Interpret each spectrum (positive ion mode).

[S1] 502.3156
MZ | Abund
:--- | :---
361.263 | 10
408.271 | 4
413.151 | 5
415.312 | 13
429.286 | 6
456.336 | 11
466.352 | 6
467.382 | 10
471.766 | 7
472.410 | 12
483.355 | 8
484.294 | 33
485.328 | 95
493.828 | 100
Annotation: Best ion formula, uncertain: C29H44NO6+. A better scan would help confirm this. Much of the strong signal is not assigned to this ion. It comes off at 12.2 min.

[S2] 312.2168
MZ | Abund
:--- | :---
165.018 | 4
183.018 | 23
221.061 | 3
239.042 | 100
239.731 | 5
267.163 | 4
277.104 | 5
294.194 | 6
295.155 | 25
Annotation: Ion formula C17H30NO4+; adduct and structure open. A better scan would help confirm this. Much of the strong signal is not assigned to this ion. It comes off at 11.3 min.

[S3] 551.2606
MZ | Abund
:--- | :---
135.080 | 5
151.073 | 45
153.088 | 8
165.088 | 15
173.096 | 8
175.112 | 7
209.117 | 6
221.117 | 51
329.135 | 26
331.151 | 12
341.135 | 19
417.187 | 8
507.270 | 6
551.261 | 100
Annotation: Best ion formula, uncertain: C30H40NaO8+. A better scan would help confirm this. (p = 0.86). It comes off at 11.3 min.
Peaks: 551.261 = precursor | 507.270 = C29H40NaO6+ loss of CO2 | 417.187 = C21H30NaO7+ loss of C9H10O | 341.135 = C18H22NaO5+ | 331.151 = C17H24NaO5+ | 329.135 = C17H22NaO5+ | 221.117 = C13H17O3+ | 209.117 = C12H17O3+ | 175.112 = C12H15O+ | 173.096 = C12H13O+ | 165.088 = C8H14NaO2+ | 153.088 = C7H14NaO2+ | 151.073 = C7H12NaO2+ | 135.080 = C9H11O+

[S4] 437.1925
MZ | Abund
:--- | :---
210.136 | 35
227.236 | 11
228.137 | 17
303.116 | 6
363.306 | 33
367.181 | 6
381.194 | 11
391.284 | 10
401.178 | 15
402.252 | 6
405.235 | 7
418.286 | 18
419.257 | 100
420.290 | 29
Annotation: Best ion formula, uncertain: C24H30NaO6+. A better scan would help confirm this. Much of the strong signal is not assigned to this ion. It comes off at 11.7 min.

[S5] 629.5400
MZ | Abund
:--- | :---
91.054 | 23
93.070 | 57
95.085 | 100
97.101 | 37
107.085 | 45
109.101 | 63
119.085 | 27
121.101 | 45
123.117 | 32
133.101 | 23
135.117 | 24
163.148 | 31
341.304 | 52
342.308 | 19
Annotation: Low-mass fragments fit 163.148 C12H19+, 135.117 C10H15+, 133.101 C10H13+, 123.117 C9H15+, 121.101 C9H13+, 119.085 C9H11+, 109.101 C8H13+, 107.085 C8H11+, 97.101 C7H13+, 95.085 C7H11+, 93.070 C7H9+, 91.054 C7H7+. Possible markers: 91.054 (benzyl or tropylium). Formula: undetermined. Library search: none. It comes off at 10.9 min.

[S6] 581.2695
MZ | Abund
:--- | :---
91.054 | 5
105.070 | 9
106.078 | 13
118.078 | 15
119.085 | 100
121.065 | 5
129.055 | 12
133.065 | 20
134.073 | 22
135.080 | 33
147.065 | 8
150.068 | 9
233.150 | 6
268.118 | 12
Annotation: Low-mass fragments fit 135.080 C9H11O+, 129.055 C6H9O3+, 121.065 C8H9O+, 119.085 C9H11+, 105.070 C8H9+, 91.054 C7H7+. Ranked ion formulas (unconfirmed): C28H41N2O11+, score 0.30. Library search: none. It comes off at 11.7 min.

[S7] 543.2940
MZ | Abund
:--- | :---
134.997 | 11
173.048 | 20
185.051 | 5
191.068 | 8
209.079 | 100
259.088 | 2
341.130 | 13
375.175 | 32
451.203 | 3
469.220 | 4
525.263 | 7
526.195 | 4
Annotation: Best ion formula, uncertain: C31H43O8+. A better scan would help confirm this. It comes off at 11.0 min.

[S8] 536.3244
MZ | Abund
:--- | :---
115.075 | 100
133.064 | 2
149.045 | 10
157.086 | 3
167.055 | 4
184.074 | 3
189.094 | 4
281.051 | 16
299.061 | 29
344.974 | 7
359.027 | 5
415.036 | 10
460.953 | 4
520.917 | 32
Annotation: Low-mass fragments fit 149.045 C5H9O5+, 115.075 C6H11O2+. Formula: undetermined. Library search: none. It comes off at 11.8 min.

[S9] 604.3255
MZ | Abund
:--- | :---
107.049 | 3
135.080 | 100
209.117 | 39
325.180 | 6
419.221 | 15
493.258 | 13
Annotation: Likely CC(C)(c1ccc(O)cc1)c1ccc(OCC(O)COc2ccc(C(C)(C)c3ccc(OCC(O)CO)cc3)cc2)cc1 (C36H42O7, [M+NH4]+). Likely class: Benzene and substituted derivatives. (p = 0.75). It comes off at 11.2 min.
Peaks: 493.258 = C30H37O6+ loss of C6H9NO | 419.221 = C27H31O4+ loss of C9H15NO3 | 325.180 = C21H25O3+ | 209.117 = C12H17O3+ | 135.080 = C9H11O+
Chance of each structure for C36H42O7 [M+NH4]+: CC(C)(c1ccc(O)cc1)c1ccc(OCC(O)COc2ccc(C(C)(C)c3ccc(OCC(O)CO)cc3)cc2)cc1: 0.75 | CC(C)(c1ccc(OCC(O)CO)cc1)c1ccc(Oc2ccc(C(C)(C)c3ccc(OCC(O)CO)cc3)cc2)cc1: 0.04 | other: 0.21

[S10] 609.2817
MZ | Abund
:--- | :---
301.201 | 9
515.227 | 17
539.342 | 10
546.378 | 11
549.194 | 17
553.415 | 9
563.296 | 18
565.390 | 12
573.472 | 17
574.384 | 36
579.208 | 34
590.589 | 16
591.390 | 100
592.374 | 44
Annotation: Best ion formula, uncertain: C36H42NaO7+. Another ion of the same compound would help confirm this. It comes off at 11.3 min.

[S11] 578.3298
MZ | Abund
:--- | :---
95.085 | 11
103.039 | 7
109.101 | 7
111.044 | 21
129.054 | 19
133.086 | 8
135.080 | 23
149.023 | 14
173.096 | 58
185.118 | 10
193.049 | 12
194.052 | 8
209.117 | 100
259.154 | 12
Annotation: Low-mass fragments fit 135.080 C9H11O+, 133.086 C6H13O3+, 129.054 C6H9O3+, 111.044 C6H7O2+, 109.101 C8H13+, 103.039 C4H7O3+, 95.085 C7H11+. Ranked ion formulas (unconfirmed): C31H48NO9+, score 0.14. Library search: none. It comes off at 10.9 min.

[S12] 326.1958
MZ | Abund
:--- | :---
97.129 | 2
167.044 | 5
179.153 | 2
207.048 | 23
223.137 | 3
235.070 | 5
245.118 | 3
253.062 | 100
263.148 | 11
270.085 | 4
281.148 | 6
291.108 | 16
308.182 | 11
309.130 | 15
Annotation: Ion formula C17H28NO5+; adduct and structure open. A better scan would help confirm this. Much of the strong signal is not assigned to this ion. It comes off at 11.3 min.

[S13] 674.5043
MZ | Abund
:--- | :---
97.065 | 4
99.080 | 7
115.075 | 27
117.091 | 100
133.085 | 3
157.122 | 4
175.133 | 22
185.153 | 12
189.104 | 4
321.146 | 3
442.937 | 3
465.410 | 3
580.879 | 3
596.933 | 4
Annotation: [M+NH4]+ of C33H68O12; best candidate, uncertain: PPG (11), CC(O)COC(C)COC(C)COC(C)COC(C)COC(C)COC(C)COC(C)COC(C)COC(C)COC(C)CO. Likely class: Organooxygen compounds. (p = 0.68). It comes off at 10.9 min.
Peaks: 185.153 = C11H21O2+ | 175.133 = C9H19O3+ | 157.122 = C9H17O2+ | 117.091 = C6H13O2+ | 115.075 = C6H11O2+ | 99.080 = C6H11O+ | 97.065 = C6H9O+
Chance of each structure for C33H68O12 [M+NH4]+: PPG (11), CC(O)COC(C)COC(C)COC(C)COC(C)COC(C)COC(C)COC(C)COC(C)COC(C)COC(C)CO: 0.68 | other: 0.32

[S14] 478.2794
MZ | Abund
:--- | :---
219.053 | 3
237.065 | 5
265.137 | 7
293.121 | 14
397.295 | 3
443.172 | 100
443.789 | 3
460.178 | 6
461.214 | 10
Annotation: Ion formula C26H40NO7+; adduct and structure open. A better scan would help confirm this. Much of the strong signal is not assigned to this ion. It comes off at 11.6 min.

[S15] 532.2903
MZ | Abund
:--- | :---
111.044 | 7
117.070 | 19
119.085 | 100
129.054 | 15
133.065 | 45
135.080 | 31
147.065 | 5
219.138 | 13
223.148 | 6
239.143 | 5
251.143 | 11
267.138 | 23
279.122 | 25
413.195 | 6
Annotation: Ranked ion formulas (unconfirmed): C29H42NO8+, score 0.82. The first would be C29H38O8 as [M+NH4]+. Under C29H42NO8+: fragment formulas: 413.195 C24H29O6+, 279.122 C15H19O5+, 267.138 C18H19O2+, 251.143 C18H19O+, 239.143 C17H19O+, 223.148 C17H19+, 219.138 C14H19O2+, 147.065 C6H11O4+, 135.080 C9H11O+, 133.065 C9H9O+, 129.054 C6H9O3+, 119.085 C9H11+, 117.070 C9H9+, 111.044 C6H7O2+. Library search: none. It comes off at 11.9 min.

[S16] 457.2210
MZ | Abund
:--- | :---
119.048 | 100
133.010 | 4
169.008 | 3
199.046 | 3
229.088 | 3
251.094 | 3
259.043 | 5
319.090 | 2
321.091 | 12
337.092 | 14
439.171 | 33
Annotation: Best ion formula, uncertain: C26H33O7+. Another ion of the same compound would help confirm this. It comes off at 11.4 min.

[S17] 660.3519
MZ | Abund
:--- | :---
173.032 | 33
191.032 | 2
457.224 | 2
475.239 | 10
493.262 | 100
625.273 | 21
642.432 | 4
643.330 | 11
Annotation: Ion formula C39H50NO8+; adduct and structure open. Likely class: Benzene and substituted derivatives. A better scan would help confirm this. (p = 0.96). It comes off at 11.6 min.
Peaks: 493.262 = C33H35NO3+• | 173.032 = C6H7NO5+•

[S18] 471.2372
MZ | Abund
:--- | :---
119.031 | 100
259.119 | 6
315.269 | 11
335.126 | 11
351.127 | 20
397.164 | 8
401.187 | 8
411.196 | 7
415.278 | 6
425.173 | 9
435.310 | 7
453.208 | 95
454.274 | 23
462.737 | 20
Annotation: Best ion formula, uncertain: C27H35O7+. A better scan would help confirm this. Much of the strong signal is not assigned to this ion. It comes off at 12.4 min.

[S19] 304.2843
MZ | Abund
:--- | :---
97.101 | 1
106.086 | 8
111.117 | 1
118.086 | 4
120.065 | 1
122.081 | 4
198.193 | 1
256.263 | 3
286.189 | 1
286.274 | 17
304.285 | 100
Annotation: Tentatively N,N-bis(2-hydroxyethyl)tridecan-1-amine oxide, CCCCCCCCCCCCC[N+]([O-])(CCO)CCO or a related isomer (C17H37NO3, [M+H]+). (p = 0.68). It comes off at 11.8 min.
Peaks: 304.285 = precursor | 286.274 = C17H36NO2+ loss of H2O | 256.263 = C16H34NO+ loss of CH4O2 | 122.081 = C4H12NO3+ loss of C13H26 | 120.065 = C4H10NO3+ loss of C13H28 | 118.086 = C5H12NO2+ loss of C12H26O | 111.117 = C8H15+ loss of C9H23NO3 | 106.086 = C4H12NO2+ loss of C13H26O | 97.101 = C7H13+
Chance of each structure for C17H37NO3 [M+H]+: N,N-bis(2-hydroxyethyl)tridecan-1-amine oxide, CCCCCCCCCCCCC[N+]([O-])(CCO)CCO: 0.68 | other: 0.32

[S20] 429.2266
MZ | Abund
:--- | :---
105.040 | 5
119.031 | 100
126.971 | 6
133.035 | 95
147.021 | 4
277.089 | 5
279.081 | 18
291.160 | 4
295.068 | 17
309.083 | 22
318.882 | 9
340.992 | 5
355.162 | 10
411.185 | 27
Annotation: Best ion formula, uncertain: C25H33O6+. Another ion of the same compound would help confirm this. Much of the strong signal is not assigned to this ion. It comes off at 11.9 min.

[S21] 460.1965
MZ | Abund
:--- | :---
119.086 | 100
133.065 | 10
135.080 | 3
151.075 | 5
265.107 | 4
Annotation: Ranked ion formulas (unconfirmed): C24H30NO8+, score 0.83. The first would be C24H26O8 as [M+NH4]+. Under C24H30NO8+: fragments: 265.107 C14H17O5+, 151.075 C9H11O2+, 133.065 C9H9O+, 119.086 C9H11+. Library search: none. It comes off at 12.4 min.

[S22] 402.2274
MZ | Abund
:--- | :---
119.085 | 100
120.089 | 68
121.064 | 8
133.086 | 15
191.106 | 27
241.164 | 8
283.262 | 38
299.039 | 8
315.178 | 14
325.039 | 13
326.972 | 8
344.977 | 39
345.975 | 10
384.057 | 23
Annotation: Likely formula C23H28O5 ([M+NH4]+, ion C23H32NO5+). It comes off at 11.3 min.

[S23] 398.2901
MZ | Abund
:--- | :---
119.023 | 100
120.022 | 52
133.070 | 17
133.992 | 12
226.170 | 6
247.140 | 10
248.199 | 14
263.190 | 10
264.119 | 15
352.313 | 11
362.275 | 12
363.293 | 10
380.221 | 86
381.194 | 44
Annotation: Best ion formula, uncertain: C22H40NO5+. A better scan would help confirm this. Much of the strong signal is not assigned to this ion. It comes off at 12.1 min.

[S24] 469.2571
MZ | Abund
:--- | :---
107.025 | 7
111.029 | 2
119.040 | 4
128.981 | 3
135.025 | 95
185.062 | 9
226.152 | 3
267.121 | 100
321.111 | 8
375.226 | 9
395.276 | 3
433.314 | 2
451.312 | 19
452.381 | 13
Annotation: Best ion formula, uncertain: C28H37O6+. A better scan would help confirm this. Much of the strong signal is not assigned to this ion. It comes off at 12.0 min.

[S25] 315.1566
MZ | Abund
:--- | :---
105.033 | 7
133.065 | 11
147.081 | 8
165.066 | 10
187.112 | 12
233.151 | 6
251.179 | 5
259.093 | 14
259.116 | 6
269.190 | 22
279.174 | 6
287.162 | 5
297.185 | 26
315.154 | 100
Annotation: Precursor loses CO to 287.162, C4H8 to 259.093. Formula: undetermined. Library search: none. It comes off at 12.4 min.

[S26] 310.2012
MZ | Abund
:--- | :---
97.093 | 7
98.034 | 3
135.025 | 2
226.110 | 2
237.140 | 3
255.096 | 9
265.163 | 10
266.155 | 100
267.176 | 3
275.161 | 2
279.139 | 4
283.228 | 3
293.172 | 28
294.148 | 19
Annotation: Best ion formula, uncertain: C17H28NO4+. A better scan would help confirm this. Much of the strong signal is not assigned to this ion. It comes off at 12.4 min.

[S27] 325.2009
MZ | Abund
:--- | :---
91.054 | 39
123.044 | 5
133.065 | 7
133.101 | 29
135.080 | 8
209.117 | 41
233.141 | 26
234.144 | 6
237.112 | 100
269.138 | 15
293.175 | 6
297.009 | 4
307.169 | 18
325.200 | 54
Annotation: Likely formula C18H28O5 ([M+H]+, ion C18H29O5+). A better scan would help confirm this. (p = 0.72). It comes off at 11.9 min.
Peaks: 325.200 = precursor | 293.175 = C17H25O4+ loss of CH4O | 269.138 = C14H21O5+ loss of C4H8 | 237.112 = C13H17O4+ loss of C5H12O | 209.117 = C12H17O3+ loss of C6H12O2 | 135.080 = C9H11O+ loss of C9H18O4 | 133.101 = C10H13+ loss of C8H16O5 | 133.065 = C9H9O+ loss of C9H20O4 | 123.044 = C7H7O2+ | 91.054 = C7H7+

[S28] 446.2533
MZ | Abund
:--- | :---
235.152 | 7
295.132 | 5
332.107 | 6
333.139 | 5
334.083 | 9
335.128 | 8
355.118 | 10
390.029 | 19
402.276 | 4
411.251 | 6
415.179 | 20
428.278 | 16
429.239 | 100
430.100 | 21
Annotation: Best ion formula, uncertain: C25H36NO6+. A better scan would help confirm this. Much of the strong signal is not assigned to this ion. It comes off at 11.8 min.

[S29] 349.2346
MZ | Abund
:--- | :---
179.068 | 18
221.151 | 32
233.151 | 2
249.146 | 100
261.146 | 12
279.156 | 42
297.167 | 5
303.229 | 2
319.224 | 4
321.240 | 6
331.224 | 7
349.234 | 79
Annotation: Ranked ion formulas (unconfirmed): C19H34NaO4+, score 0.37. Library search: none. It comes off at 12.3 min.

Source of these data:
Organism or sample type: Homo sapiens
Acquired on: LTQ Orbitrap Velos
Preparation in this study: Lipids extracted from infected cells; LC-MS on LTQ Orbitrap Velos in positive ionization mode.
Sample metadata: material: cells; treatment: icSARS-CoV delta ORF6 mutant infection; method: lipidomics, positive ionization, LTQ Orbitrap Velos; strain: 2B4; dose: MOI 5; time: 24 h post-infection
Project: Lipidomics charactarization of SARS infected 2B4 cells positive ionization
Tags: proteomics
Accession: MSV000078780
